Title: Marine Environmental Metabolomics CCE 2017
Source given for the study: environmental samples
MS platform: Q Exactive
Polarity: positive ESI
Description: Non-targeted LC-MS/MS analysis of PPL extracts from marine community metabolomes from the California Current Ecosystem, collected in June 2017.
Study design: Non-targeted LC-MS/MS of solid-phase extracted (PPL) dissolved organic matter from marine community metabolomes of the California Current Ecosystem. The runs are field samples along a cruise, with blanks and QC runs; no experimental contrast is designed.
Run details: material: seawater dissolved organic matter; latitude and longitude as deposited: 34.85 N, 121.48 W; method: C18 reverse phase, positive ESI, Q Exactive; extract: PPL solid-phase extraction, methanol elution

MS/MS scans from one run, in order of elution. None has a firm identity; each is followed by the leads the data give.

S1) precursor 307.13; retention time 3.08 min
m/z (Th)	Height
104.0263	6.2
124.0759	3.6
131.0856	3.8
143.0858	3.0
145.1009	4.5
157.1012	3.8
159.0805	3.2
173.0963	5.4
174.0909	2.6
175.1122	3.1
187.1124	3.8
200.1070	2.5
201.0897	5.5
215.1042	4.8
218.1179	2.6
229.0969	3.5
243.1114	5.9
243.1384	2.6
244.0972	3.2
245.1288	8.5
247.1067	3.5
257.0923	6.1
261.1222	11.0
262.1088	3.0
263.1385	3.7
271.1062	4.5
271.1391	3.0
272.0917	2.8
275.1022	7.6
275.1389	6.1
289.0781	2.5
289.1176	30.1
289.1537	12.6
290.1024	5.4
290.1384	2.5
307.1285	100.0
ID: By mass alone: 143.0858 C11H11+, 131.0856 C10H11+, 124.0759 C7H10NO+. No formula scored well. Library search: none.

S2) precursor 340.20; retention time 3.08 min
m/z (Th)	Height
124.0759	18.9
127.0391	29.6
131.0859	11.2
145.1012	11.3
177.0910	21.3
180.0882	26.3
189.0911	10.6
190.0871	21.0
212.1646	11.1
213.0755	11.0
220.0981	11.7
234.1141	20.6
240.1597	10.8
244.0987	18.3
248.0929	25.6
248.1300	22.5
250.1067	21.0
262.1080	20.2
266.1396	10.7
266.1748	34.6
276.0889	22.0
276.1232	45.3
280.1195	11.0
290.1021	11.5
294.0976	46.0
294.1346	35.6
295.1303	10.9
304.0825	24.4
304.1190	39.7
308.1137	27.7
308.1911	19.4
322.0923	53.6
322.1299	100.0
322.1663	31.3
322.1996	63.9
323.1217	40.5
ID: By mass alone: 131.0859 C10H11+, 124.0759 C7H10NO+. No formula scored well. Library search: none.

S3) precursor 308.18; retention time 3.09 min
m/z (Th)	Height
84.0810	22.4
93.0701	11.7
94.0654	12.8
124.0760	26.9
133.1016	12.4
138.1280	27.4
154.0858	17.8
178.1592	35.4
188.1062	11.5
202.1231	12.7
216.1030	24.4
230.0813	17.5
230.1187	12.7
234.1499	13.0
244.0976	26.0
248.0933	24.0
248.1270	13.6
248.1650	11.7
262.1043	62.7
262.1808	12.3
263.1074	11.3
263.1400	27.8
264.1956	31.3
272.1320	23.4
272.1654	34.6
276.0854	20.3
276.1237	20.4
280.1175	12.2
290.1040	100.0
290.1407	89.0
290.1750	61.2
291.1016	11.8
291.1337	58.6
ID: By mass alone: 138.1280 C9H16N+, 133.1016 C10H13+, 124.0760 C7H10NO+, 94.0654 C6H8N+, 93.0701 C7H9+, 84.0810 C5H10N+. No formula scored well. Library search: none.

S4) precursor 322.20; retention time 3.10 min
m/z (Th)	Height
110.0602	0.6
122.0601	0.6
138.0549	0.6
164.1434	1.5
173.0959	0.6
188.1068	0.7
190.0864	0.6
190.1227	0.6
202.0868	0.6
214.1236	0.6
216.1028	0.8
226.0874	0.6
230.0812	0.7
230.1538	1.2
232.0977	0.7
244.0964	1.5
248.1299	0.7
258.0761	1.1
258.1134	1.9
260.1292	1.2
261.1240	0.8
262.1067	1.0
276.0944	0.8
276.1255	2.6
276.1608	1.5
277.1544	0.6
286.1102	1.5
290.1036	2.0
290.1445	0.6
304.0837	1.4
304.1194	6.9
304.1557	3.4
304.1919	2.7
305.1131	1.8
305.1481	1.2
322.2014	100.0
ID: By mass alone: 164.1434 C11H18N+, 110.0602 C6H8NO+. No formula scored well. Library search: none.

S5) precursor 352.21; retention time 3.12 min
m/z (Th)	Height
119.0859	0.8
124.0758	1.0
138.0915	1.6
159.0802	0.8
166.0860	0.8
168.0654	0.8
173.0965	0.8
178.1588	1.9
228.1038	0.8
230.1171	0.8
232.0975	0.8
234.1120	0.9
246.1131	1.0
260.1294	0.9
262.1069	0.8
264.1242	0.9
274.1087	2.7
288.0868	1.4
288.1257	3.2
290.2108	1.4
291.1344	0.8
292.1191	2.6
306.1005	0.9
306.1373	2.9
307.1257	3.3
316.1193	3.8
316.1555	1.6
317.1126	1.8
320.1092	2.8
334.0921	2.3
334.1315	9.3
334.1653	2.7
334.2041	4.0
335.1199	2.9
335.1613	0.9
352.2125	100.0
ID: By mass alone: 138.0915 C8H12NO+, 119.0859 C9H11+. No formula scored well. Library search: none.

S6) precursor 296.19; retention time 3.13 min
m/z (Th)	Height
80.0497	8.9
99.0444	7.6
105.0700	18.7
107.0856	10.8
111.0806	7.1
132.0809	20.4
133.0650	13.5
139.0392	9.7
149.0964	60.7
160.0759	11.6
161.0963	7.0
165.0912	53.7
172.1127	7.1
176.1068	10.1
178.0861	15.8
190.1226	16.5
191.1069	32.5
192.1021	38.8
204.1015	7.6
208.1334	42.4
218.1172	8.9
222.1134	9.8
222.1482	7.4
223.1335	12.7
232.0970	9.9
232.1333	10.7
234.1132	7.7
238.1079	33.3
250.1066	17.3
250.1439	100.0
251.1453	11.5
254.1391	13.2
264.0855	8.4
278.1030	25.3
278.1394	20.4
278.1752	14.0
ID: By mass alone: 132.0809 C9H10N+, 107.0856 C8H11+, 105.0700 C8H9+, 80.0497 C5H6N+. No formula scored well. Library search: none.

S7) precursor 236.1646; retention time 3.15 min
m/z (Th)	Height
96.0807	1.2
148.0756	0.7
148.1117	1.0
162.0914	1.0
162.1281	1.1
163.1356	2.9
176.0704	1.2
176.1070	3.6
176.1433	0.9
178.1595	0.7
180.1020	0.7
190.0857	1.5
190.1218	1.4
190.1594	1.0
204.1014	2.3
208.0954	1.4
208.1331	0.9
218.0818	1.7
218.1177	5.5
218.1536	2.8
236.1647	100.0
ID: By mass alone: 162.1281 C11H16N+, 148.1117 C10H14N+, 96.0807 C6H10N+. No formula scored well. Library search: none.

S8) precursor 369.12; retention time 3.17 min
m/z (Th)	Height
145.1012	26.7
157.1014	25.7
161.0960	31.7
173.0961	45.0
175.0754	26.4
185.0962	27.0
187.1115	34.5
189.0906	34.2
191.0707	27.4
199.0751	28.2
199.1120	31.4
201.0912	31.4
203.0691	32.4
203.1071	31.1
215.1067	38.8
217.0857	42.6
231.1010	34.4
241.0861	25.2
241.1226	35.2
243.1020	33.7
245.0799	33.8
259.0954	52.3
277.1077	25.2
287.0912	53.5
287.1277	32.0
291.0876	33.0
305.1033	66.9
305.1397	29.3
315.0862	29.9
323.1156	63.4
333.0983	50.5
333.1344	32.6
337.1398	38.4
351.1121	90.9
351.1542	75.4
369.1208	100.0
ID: No formula scored well. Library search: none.
